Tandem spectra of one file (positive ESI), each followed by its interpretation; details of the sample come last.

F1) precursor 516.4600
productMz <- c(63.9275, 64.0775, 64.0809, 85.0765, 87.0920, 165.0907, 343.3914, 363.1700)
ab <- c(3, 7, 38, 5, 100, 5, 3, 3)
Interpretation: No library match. Formula: undetermined. Low-mass fragments fit 87.0920 C4H11N2+, 85.0765 C4H9N2+. Eluted at 9.6 min.

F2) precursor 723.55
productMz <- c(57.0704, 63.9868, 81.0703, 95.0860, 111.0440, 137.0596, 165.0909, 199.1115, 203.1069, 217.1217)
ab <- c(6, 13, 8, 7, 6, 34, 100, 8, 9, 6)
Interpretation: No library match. Formula: undetermined. Low-mass fragments fit 111.0440 C6H7O2+, 95.0860 C7H11+, 81.0703 C6H9+, 57.0704 C4H9+. Eluted at 9.6 min.

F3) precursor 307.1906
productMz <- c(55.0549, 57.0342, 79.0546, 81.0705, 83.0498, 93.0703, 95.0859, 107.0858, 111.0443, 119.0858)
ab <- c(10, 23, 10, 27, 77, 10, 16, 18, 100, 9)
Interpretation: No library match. Formula: undetermined. Low-mass fragments fit 119.0858 C9H11+, 111.0443 C6H7O2+, 107.0858 C8H11+, 95.0859 C7H11+, 93.0703 C7H9+, 83.0498 C5H7O+, 81.0705 C6H9+, 79.0546 C6H7+. Eluted at 9.6 min.

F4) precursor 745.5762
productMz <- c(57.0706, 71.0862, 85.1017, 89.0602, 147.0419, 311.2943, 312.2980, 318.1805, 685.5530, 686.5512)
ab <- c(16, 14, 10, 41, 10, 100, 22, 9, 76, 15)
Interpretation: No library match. Formula: undetermined. Low-mass fragments fit 89.0602 C4H9O2+, 85.1017 C6H13+, 71.0862 C5H11+. Often a marker: 89.0602 (polyethylene glycol unit); isomers are possible. Eluted at 9.7 min.

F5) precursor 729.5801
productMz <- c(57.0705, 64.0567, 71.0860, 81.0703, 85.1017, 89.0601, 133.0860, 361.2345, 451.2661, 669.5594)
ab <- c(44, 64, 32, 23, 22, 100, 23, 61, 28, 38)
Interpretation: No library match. Formula: undetermined. Low-mass fragments fit 133.0860 C6H13O3+, 89.0601 C4H9O2+, 85.1017 C6H13+, 81.0703 C6H9+, 71.0860 C5H11+, 57.0705 C4H9+. Often a marker: 133.0860 (polyethylene glycol unit), 89.0601 (polyethylene glycol unit); isomers are possible. Eluted at 10.0 min.

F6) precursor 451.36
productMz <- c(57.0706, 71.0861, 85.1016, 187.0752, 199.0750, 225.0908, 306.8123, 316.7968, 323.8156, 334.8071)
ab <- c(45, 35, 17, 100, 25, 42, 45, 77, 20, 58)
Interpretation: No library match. Formula: undetermined. Low-mass fragments fit 85.1016 C6H13+, 71.0861 C5H11+. Eluted at 10.1 min.

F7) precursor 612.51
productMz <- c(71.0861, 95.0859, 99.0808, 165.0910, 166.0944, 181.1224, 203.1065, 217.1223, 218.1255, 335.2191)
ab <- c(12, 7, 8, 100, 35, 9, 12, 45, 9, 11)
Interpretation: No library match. Formula: undetermined. Low-mass fragments fit 99.0808 C6H11O+, 95.0859 C7H11+, 71.0861 C5H11+. Eluted at 10.1 min.

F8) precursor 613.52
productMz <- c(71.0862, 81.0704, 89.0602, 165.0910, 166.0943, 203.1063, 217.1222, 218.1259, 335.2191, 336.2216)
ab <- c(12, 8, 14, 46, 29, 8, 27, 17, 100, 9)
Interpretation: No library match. Formula: undetermined. Low-mass fragments fit 89.0602 C4H9O2+, 81.0704 C6H9+, 71.0862 C5H11+. Eluted at 10.1 min.

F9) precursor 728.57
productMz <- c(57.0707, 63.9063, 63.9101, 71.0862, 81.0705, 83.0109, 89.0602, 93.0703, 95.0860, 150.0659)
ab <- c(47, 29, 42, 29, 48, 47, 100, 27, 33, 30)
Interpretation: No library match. Formula: undetermined. Low-mass fragments fit 95.0860 C7H11+, 93.0703 C7H9+, 89.0602 C4H9O2+, 81.0705 C6H9+, 71.0862 C5H11+. Often a marker: 89.0602 (polyethylene glycol unit); isomers are possible. Eluted at 10.1 min.

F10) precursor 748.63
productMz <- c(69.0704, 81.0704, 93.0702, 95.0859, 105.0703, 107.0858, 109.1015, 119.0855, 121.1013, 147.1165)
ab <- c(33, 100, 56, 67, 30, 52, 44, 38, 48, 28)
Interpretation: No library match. Formula: undetermined. Low-mass fragments fit 119.0855 C9H11+, 109.1015 C8H13+, 107.0858 C8H11+, 105.0703 C8H9+, 95.0859 C7H11+, 93.0702 C7H9+, 81.0704 C6H9+, 69.0704 C5H9+. Eluted at 10.1 min.

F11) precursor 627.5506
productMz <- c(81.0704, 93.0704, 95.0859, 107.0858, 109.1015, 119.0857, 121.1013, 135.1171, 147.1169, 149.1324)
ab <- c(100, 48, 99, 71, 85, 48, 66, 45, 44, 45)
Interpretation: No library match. Formula: undetermined. Low-mass fragments fit 149.1324 C11H17+, 147.1169 C11H15+, 135.1171 C10H15+, 119.0857 C9H11+, 109.1015 C8H13+, 107.0858 C8H11+, 95.0859 C7H11+, 93.0704 C7H9+, 81.0704 C6H9+. Eluted at 10.1 min.

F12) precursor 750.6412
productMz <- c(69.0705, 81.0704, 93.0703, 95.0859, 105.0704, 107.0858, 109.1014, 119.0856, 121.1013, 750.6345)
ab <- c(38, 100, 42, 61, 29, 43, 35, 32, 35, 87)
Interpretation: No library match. Formula: undetermined. Low-mass fragments fit 119.0856 C9H11+, 109.1014 C8H13+, 107.0858 C8H11+, 105.0704 C8H9+, 95.0859 C7H11+, 93.0703 C7H9+, 81.0704 C6H9+, 69.0705 C5H9+. Eluted at 10.1 min.

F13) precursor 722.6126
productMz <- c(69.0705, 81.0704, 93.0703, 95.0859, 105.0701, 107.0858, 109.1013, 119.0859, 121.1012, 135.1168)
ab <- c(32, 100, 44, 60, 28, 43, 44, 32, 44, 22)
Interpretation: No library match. Formula: undetermined. Low-mass fragments fit 135.1168 C10H15+, 119.0859 C9H11+, 109.1013 C8H13+, 107.0858 C8H11+, 105.0701 C8H9+, 95.0859 C7H11+, 93.0703 C7H9+, 81.0704 C6H9+, 69.0705 C5H9+. Eluted at 10.1 min.

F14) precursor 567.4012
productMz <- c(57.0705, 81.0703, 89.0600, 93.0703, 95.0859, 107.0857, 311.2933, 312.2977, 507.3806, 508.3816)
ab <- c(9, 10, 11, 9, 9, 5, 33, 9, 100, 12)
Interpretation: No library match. Formula: undetermined. Low-mass fragments fit 107.0857 C8H11+, 95.0859 C7H11+, 93.0703 C7H9+, 89.0600 C4H9O2+, 81.0703 C6H9+, 57.0705 C4H9+. Eluted at 10.2 min.

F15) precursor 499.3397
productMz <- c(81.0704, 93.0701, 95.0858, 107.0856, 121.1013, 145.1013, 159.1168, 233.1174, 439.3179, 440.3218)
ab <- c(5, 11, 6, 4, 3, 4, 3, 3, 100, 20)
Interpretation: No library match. Formula: undetermined. Low-mass fragments fit 95.0858 C7H11+, 93.0701 C7H9+, 81.0704 C6H9+. Eluted at 10.2 min.

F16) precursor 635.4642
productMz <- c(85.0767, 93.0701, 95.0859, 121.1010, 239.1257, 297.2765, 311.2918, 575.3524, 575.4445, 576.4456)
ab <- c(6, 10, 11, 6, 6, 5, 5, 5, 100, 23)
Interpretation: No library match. Formula: undetermined. Low-mass fragments fit 95.0859 C7H11+, 93.0701 C7H9+, 85.0767 C4H9N2+. Eluted at 10.2 min.

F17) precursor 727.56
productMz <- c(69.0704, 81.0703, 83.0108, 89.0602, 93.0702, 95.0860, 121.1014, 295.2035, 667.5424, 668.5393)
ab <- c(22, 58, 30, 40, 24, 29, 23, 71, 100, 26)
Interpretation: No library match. Formula: undetermined. Low-mass fragments fit 95.0860 C7H11+, 93.0702 C7H9+, 89.0602 C4H9O2+, 81.0703 C6H9+, 69.0704 C5H9+. Often a marker: 89.0602 (polyethylene glycol unit); isomers are possible. Eluted at 10.3 min.

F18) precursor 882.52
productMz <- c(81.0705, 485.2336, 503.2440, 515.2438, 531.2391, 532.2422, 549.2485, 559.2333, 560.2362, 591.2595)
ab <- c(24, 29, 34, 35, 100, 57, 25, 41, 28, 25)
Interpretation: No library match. Formula: undetermined. Low-mass fragments fit 81.0705 C6H9+. Eluted at 10.3 min.

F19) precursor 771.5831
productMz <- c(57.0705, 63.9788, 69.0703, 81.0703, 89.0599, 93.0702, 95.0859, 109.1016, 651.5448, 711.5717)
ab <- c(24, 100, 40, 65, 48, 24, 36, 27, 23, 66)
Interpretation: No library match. Formula: undetermined. Low-mass fragments fit 109.1016 C8H13+, 95.0859 C7H11+, 93.0702 C7H9+, 89.0599 C4H9O2+, 81.0703 C6H9+, 69.0703 C5H9+, 57.0705 C4H9+. Often a marker: 89.0599 (polyethylene glycol unit); isomers are possible. Eluted at 10.3 min.

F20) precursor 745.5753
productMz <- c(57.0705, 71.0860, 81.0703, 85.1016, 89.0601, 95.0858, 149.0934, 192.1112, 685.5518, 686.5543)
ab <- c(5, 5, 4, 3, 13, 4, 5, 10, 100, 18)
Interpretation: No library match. Formula: undetermined. Low-mass fragments fit 89.0601 C4H9O2+, 71.0860 C5H11+. Eluted at 10.3 min.

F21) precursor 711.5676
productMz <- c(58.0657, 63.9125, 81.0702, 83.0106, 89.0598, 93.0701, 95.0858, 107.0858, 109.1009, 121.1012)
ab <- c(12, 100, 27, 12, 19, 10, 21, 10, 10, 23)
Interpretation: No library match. Formula: undetermined. Low-mass fragments fit 107.0858 C8H11+, 95.0858 C7H11+, 93.0701 C7H9+, 89.0598 C4H9O2+, 81.0702 C6H9+, 58.0657 C3H8N+. Often a marker: 89.0598 (polyethylene glycol unit); isomers are possible. Eluted at 10.3 min.

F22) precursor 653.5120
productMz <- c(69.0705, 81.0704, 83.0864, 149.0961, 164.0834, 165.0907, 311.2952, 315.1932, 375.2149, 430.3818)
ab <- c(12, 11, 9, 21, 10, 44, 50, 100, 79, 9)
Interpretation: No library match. Formula: undetermined. Low-mass fragments fit 149.0961 C10H13O+, 81.0704 C6H9+, 69.0705 C5H9+. Eluted at 10.4 min.

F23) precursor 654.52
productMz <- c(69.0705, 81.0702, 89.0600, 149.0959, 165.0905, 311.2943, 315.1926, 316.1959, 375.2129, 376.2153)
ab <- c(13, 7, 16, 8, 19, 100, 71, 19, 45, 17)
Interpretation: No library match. Formula: undetermined. Low-mass fragments fit 149.0959 C10H13O+, 89.0600 C4H9O2+, 81.0702 C6H9+, 69.0705 C5H9+. Often a marker: 89.0600 (polyethylene glycol unit); isomers are possible. Eluted at 10.4 min.

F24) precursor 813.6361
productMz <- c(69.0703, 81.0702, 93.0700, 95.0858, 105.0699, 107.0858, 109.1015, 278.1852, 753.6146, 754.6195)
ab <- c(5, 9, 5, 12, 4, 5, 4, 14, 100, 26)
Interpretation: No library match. Formula: undetermined. Low-mass fragments fit 107.0858 C8H11+, 95.0858 C7H11+, 81.0702 C6H9+. Eluted at 10.4 min.

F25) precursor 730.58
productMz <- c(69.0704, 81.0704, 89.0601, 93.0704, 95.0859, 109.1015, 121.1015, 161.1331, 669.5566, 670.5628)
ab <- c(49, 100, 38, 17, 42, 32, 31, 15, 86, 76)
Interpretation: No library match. Formula: undetermined. Low-mass fragments fit 161.1331 C12H17+, 109.1015 C8H13+, 95.0859 C7H11+, 93.0704 C7H9+, 89.0601 C4H9O2+, 81.0704 C6H9+, 69.0704 C5H9+. Often a marker: 89.0601 (polyethylene glycol unit); isomers are possible. Eluted at 10.5 min.

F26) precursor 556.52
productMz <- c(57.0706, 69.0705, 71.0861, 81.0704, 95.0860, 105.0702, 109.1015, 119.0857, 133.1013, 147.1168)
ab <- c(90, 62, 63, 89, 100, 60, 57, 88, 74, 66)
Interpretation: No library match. Formula: undetermined. Low-mass fragments fit 147.1168 C11H15+, 133.1013 C10H13+, 119.0857 C9H11+, 109.1015 C8H13+, 105.0702 C8H9+, 95.0860 C7H11+, 81.0704 C6H9+, 71.0861 C5H11+, 69.0705 C5H9+. Eluted at 10.5 min.

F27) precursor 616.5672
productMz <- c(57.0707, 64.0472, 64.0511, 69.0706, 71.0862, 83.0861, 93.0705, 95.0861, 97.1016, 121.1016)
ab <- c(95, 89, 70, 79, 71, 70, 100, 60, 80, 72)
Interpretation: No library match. Formula: undetermined. Low-mass fragments fit 97.1016 C7H13+, 95.0861 C7H11+, 93.0705 C7H9+, 83.0861 C6H11+, 71.0862 C5H11+. Eluted at 10.5 min.

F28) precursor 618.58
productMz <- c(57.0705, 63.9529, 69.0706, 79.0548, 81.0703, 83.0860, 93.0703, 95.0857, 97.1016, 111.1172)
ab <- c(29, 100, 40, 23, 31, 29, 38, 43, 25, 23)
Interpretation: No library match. Formula: undetermined. Low-mass fragments fit 111.1172 C8H15+, 97.1016 C7H13+, 95.0857 C7H11+, 93.0703 C7H9+, 83.0860 C6H11+, 81.0703 C6H9+, 79.0548 C6H7+, 57.0705 C4H9+. Eluted at 10.5 min.

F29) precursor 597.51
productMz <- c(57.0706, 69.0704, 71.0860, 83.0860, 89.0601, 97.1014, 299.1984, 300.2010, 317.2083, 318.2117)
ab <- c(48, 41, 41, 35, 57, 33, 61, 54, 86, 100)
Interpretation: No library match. Formula: undetermined. Low-mass fragments fit 97.1014 C7H13+, 89.0601 C4H9O2+, 83.0860 C6H11+, 71.0860 C5H11+, 69.0704 C5H9+. Often a marker: 89.0601 (polyethylene glycol unit); isomers are possible. Eluted at 10.6 min.

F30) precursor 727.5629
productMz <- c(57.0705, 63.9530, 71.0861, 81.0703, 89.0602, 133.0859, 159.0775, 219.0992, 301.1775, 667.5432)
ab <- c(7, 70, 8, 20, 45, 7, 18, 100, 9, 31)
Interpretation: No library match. Formula: undetermined. Low-mass fragments fit 133.0859 C6H13O3+, 89.0602 C4H9O2+, 81.0703 C6H9+, 71.0861 C5H11+, 57.0705 C4H9+. Often a marker: 89.0602 (polyethylene glycol unit); isomers are possible. Eluted at 10.6 min.

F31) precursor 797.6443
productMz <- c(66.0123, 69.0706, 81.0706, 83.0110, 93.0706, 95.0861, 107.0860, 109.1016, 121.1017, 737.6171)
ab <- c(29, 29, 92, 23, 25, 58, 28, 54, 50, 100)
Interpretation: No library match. Formula: undetermined. Low-mass fragments fit 109.1016 C8H13+, 107.0860 C8H11+, 95.0861 C7H11+, 81.0706 C6H9+. Eluted at 10.6 min.

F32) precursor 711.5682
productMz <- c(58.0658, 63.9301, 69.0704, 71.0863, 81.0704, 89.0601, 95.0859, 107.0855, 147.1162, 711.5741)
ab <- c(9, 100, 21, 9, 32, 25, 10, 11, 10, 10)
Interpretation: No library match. Formula: undetermined. Low-mass fragments fit 107.0855 C8H11+, 95.0859 C7H11+, 89.0601 C4H9O2+, 81.0704 C6H9+, 69.0704 C5H9+. Often a marker: 89.0601 (polyethylene glycol unit); isomers are possible. Eluted at 10.7 min.

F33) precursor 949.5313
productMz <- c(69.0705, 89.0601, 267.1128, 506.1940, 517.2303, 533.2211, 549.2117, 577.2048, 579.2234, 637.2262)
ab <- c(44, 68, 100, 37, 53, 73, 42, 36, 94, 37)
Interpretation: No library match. Formula: undetermined. Low-mass fragments fit 89.0601 C4H9O2+, 69.0705 C5H9+. Often a marker: 89.0601 (polyethylene glycol unit); isomers are possible. Eluted at 11.0 min.

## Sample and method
Source: Euphorbiaceae
Acquired on: Q-Exactive Plus
Preparation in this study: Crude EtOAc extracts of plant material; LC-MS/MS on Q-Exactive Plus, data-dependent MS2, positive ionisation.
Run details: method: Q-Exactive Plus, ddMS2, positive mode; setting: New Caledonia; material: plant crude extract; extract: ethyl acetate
Study: New Caledonian Euphorbiaceae part2
